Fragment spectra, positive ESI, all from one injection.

{"title": 1, "precursor_mz": 215.1390, "charge": "1+", "mz": [116.0706,72.0807,70.0652,215.1392,55.0543,114.0579], "intensity": [100,67,35,11,5,5], "ann": ["C5H10NO2+ (C5H9NO lost)","C4H10N+","C4H8N+","C10H19N2O3+ precursor","C4H7+",""]}
Annotation: [M+H]+ of C10H18N2O3; probably Valylproline, CC(C)C(N)C(=O)N1CCCC1C(=O)O or a near isomer. (p = 0.77). RT 1.7 min.
Ranked candidates for C10H18N2O3 [M+H]+: 0.77 Valylproline, CC(C)C(N)C(=O)N1CCCC1C(=O)O; 0.23 something else

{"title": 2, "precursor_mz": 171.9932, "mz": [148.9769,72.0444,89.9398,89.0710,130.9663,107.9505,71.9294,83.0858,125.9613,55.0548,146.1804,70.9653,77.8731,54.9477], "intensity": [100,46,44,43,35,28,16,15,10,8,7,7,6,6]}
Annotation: Likely inorganic or metal-containing ion. (p = 0.80). RT 1.6 min.

{"title": 3, "precursor_mz": 219.1342, "charge": "1+", "mz": [60.0446,132.1019,86.0965,219.1335,173.1285,86.8757], "intensity": [100,56,51,21,20,5], "ann": ["C2H6NO+","C6H14NO2+ (C3H5NO2 lost)","C5H12N+","C9H19N2O4+ precursor","C8H17N2O2+ (CH2O2 lost)",""]}
Annotation: [M+H]+ of C9H18N2O4; a weak lead is Serylleucine, CC(C)CC(NC(=O)C(N)CO)C(=O)O or something close to it. Class: Carboxylic acids and derivatives. (p = 0.65). RT 2.0 min.
Ranked candidates for C9H18N2O4 [M+H]+: 0.65 Serylleucine, CC(C)CC(NC(=O)C(N)CO)C(=O)O; 0.05 Ser-Ile, CCC(C)C(NC(=O)C(N)CO)C(=O)O; 0.30 something else

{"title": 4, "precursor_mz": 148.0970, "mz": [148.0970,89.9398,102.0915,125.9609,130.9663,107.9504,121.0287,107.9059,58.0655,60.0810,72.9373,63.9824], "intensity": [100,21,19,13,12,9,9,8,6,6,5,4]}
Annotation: Ion formula C6H14NO3+; adduct and structure open. This scan alone may not settle the call. RT 2.0 min.

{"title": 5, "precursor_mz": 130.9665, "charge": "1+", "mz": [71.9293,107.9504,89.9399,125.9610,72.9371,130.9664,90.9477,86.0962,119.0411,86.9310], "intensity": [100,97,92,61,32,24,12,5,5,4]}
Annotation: Likely inorganic or metal-containing ion. (p = 0.80). RT 1.8 min.

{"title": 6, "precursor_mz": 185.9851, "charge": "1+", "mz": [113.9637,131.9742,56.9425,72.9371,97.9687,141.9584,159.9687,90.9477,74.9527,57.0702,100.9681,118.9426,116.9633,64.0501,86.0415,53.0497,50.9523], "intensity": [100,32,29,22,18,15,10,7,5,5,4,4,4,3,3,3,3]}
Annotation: Likely inorganic or metal-containing ion. (p = 0.80). RT 1.5 min.

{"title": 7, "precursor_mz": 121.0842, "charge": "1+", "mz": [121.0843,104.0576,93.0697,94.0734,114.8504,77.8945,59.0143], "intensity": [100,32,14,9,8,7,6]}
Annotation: Neutral losses: NH3 to 104.0576, HCN to 94.0734. No formula scored well. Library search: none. RT 1.6 min.

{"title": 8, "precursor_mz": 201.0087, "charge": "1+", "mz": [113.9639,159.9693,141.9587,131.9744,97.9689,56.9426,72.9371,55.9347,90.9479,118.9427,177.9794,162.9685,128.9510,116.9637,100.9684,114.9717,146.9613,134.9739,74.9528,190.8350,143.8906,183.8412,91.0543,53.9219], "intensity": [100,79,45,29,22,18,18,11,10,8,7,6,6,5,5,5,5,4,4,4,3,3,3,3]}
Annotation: Likely inorganic or metal-containing ion. (p = 0.80). RT 1.5 min.

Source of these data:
Organism: Homo sapiens
MS platform: Q Exactive
This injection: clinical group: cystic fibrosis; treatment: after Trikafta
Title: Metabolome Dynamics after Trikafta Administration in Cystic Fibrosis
Keywords: Cystic fibrosis, TRIKAFTA
MassIVE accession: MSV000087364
